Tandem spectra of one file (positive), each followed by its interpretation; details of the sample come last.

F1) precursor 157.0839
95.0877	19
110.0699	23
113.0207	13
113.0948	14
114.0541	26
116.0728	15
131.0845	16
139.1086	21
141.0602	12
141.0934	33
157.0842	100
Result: Best ion formula, uncertain: C6H14NaO3+. A better scan would help confirm this. It comes off at 1.0 min.

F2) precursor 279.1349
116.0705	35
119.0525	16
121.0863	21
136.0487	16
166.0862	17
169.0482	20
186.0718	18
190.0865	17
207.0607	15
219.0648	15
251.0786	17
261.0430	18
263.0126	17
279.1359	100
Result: Best ion formula, uncertain: C14H19N2O4+. A better scan would help confirm this. It comes off at 1.0 min.

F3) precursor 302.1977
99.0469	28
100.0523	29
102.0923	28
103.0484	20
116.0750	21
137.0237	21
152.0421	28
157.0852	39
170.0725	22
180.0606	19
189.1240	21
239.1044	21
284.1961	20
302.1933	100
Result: No confident match or formula. It comes off at 1.0 min.

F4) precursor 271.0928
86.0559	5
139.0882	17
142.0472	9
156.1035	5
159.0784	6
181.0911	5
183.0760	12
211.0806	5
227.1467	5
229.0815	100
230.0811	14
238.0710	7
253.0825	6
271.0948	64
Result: Precursor loses C2H2O to 229.0815. Candidate ion formulas, none certain: C11H15N2O6+ (58% of fragment height). If right, neutral C11H14N2O6, [M+H]+. If C11H15N2O6+: assigned ions: 253.0825 C11H13N2O5+, 229.0815 C9H13N2O5+, 183.0760 C8H11N2O3+, 159.0784 C6H11N2O3+, 156.1035 C8H14NO2+, 139.0882 C7H11N2O+. It comes off at 1.0 min.

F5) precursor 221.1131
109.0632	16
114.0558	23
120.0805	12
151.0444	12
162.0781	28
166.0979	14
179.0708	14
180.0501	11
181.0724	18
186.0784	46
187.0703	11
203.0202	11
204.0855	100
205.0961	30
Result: Precursor loses NH3 to 204.0855. Low-mass fragments fit 114.0558 C5H8NO2+. It comes off at 1.1 min.

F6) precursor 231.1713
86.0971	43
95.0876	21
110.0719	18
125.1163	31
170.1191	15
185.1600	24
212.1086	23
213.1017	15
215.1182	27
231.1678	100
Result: Composition C11H23N2O3+; not identified further. A better scan would help confirm this. It comes off at 1.2 min.

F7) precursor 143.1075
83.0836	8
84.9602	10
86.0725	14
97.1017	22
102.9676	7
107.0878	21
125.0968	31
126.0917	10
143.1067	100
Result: Likely formula C8H14O2 ([M+H]+, ion C8H15O2+). A better scan would help confirm this. (p = 0.80). It comes off at 1.3 min.
Peak formulas, by exact mass: m/z 143.1067 precursor | m/z 125.0968 C8H13O+ loss of H2O | m/z 97.1017 C7H13+ loss of CH2O2
Ranked candidates for C8H14O2 [M+H]+: CCCC1CCCC(=O)O1 25% | gamma-Octanolactone, CCCCC1CCC(=O)O1 6% | 4,6-dimethyloxepan-2-one, CC1COC(=O)CC(C)C1 5% | none of these 64%

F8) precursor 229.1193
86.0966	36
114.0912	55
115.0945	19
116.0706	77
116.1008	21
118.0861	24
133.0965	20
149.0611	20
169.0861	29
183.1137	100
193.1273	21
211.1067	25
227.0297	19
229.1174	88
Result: Best ion formula, uncertain: C10H17N2O4+. (p = 0.76). It comes off at 1.3 min.
Peak formulas, by exact mass: m/z 229.1174 precursor | m/z 211.1067 C10H15N2O3+ loss of H2O | m/z 183.1137 C9H15N2O2+ loss of CH2O2 | m/z 169.0861 C9H13O3+ loss of CH4N2O | m/z 149.0611 C9H9O2+ loss of CH8N2O2 | m/z 133.0965 C5H13N2O2+ loss of C5H4O2 | m/z 118.0861 C5H12NO2+ | m/z 116.0706 C5H10NO2+ | m/z 114.0912 C6H12NO+ | m/z 86.0966 C5H12N+
Ranked candidates for C10H16N2O4 [M+H]+: Pyroglutamylvaline, CC(C)C(NC(=O)C1CCC(=O)N1)C(=O)O 10% | none of these 90%

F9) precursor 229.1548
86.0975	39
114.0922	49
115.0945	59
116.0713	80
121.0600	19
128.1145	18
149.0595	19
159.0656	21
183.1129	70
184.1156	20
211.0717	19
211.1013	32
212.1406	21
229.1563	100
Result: Best ion formula, uncertain: C11H21N2O3+. A better scan would help confirm this. It comes off at 1.4 min.

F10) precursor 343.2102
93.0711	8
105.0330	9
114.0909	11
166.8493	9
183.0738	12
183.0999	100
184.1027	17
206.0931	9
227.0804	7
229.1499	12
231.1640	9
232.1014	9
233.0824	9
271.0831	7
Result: Composition C16H32NaO6+; not identified further. A better scan would help confirm this. (p = 0.93). It comes off at 1.4 min.
Peak formulas, by exact mass: m/z 93.0711 C7H9+

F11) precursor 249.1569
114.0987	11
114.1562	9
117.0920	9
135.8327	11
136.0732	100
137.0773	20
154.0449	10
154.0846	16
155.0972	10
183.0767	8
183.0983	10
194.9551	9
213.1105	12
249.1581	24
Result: Composition C12H22N2NaO2+; not identified further. A better scan would help confirm this. (p = 0.98). It comes off at 1.4 min.
Peak formulas, by exact mass: m/z 249.1581 precursor | m/z 136.0732 C6H11NNaO+ | m/z 117.0920 C6H13O2+

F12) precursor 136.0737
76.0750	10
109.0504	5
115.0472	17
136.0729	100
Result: Best ion formula, uncertain: C6H11NNaO+. A better scan would help confirm this. It comes off at 1.4 min.

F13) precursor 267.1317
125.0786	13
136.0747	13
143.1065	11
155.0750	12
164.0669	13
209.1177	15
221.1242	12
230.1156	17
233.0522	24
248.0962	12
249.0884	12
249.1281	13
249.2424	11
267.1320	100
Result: Best ion formula, uncertain: C13H19N2O4+. This spectrum alone may not be enough to confirm it. It comes off at 1.4 min.

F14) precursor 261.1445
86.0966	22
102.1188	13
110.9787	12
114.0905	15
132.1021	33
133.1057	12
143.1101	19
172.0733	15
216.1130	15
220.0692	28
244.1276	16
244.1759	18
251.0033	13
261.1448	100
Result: Best ion formula, uncertain: C11H21N2O5+. A better scan would help confirm this. It comes off at 1.5 min.

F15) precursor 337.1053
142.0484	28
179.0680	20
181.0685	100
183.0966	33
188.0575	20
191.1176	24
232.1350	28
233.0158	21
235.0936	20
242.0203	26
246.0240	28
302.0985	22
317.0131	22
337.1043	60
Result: Composition C18H18NaO5+; not identified further. This ion alone may not settle the call. Much of the strong signal is not assigned to this ion. It comes off at 1.5 min.

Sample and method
Sample origin: Homo sapiens
Instrument: maXis
Study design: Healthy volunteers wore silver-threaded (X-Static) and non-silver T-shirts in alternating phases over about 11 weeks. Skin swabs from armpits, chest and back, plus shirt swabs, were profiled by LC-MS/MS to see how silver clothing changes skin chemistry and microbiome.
Clinical group: healthy
Material: skin swab, lower back
Time: Week 9
Method: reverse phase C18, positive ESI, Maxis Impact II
Study: Lululemon clothes study
Tags: clothes, beauty
